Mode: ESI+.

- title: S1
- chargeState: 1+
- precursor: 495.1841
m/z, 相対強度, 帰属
81.070, 22, C6H9+
93.070, 17, C7H9+
121.065, 52, C8H9O+
136.062, 17, 
245.063, 37, C8H14NaO7+
247.130, 54, C13H20NaO3+
289.053, 42, C9H14NaO9+
409.184, 112, C19H30NaO8+
451.194, 373, C21H32NaO9+
495.184, 999, C22H32NaO11+ (precursor)
END
Likely formula C22H32O11 ([M+Na]+, ion C22H32NaO11+). Eluted at 9.4 min.

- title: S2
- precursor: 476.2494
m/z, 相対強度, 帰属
105.070, 999, C8H9+
119.086, 231, C9H11+
121.065, 469, C8H9O+
122.068, 187, 
133.101, 207, C10H13+
136.062, 978, 
175.148, 953, C13H19+
208.134, 151, C12H18NO2+
306.206, 321, C18H28NO3+
334.238, 409, C20H32NO3+
END
Best ion formula, uncertain: C22H38NO10+. Eluted at 9.5 min.

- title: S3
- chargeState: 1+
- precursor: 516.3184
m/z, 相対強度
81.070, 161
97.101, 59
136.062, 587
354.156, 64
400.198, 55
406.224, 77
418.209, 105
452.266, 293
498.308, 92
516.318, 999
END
Neutral losses: H2O to 498.308. By mass alone: 136.062 C5H6N5+, 97.101 C7H13+, 81.070 C6H9+. Tentative formulas, best first: C27H42N5O5+ 0.50. Eluted at 9.5 min.

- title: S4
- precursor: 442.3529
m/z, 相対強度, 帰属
81.069, 117, 
166.123, 82, C10H16NO+
184.134, 81, C10H18NO2+
198.149, 140, C11H20NO2+
254.211, 468, C15H28NO2+
272.186, 190, C14H26NO4+
272.222, 562, C15H30NO3+
300.253, 999, C17H34NO3+
424.347, 163, 
442.356, 222, C25H48NO5+ (precursor)
END
Best ion formula, uncertain: C25H48NO5+. Eluted at 9.5 min.

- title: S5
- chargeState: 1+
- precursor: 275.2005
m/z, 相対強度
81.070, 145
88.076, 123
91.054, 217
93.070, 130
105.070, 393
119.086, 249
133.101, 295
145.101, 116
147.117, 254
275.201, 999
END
By mass alone: 147.117 C11H15+, 145.101 C11H13+, 133.101 C10H13+, 119.086 C9H11+, 105.070 C8H9+, 93.070 C7H9+, 91.054 C7H7+, 81.070 C6H9+. Eluted at 9.4 min.

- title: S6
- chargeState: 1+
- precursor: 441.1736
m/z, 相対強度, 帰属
107.086, 97, C8H11+
119.086, 120, C9H11+
121.101, 158, C9H13+
133.101, 121, C10H13+
175.148, 346, C13H19+
177.164, 142, C13H21+
355.174, 94, C16H28NaO7+
397.184, 388, C18H30NaO8+
423.162, 136, C19H28NaO9+
441.173, 999, C19H30NaO10+ (precursor)
END
Likely formula C19H30O10 ([M+Na]+, ion C19H30NaO10+). A better scan would help confirm this. Eluted at 9.5 min.
Possible structures for C19H30O10 [M+Na]+ (probability): 11% CC(C)C1=CC(OC2OC(COC(=O)CC(=O)O)C(O)C(O)C2O)C(C)(O)CC1 | 89% not listed

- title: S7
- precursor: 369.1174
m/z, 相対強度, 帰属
81.070, 109, C6H9+
84.081, 72, 
91.054, 274, C7H7+
95.086, 65, C7H11+
102.091, 665, 
119.049, 254, C8H7O+
147.044, 287, C9H7O2+
175.039, 580, C10H7O3+
177.055, 125, C10H9O3+
207.066, 999, C11H11O4+
END
Tentatively Sinapoylhexoside, COc1cc(C=CC(=O)OC2OC(CO)C(O)C(O)C2O)cc(OC)c1O or a related isomer (C17H22O10, [M+H-H2O]+). Eluted at 9.3 min.
Possible structures for C17H22O10 [M+H-H2O]+ (probability): 7% Sinapoylhexoside, COc1cc(C=CC(=O)OC2OC(CO)C(O)C(O)C2O)cc(OC)c1O | 5% COc1cc(C=CC(=O)OCC(O)C(O)C(O)C(O)C=O)cc(OC)c1O | 88% not listed

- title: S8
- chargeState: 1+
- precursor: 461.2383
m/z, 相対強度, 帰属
81.034, 440, C5H5O+
81.070, 370, C6H9+
85.029, 954, C4H5O2+
95.086, 464, C7H11+
99.081, 408, C6H11O+
109.029, 619, C6H5O2+
127.039, 999, C6H7O3+
177.164, 827, C13H21+
195.175, 918, C13H23O+
213.185, 645, C13H25O2+
END
Likely formula C22H36O10 ([M+H]+, ion C22H37O10+). Eluted at 9.4 min.

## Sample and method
Organism listed for the study: Solanum lycopersicum
MS platform: Q Exactive
Extract: methanol-water (1:1)
Method: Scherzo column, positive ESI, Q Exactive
Material: soil
Study: Tomato Endophyte Positive Mode
Repository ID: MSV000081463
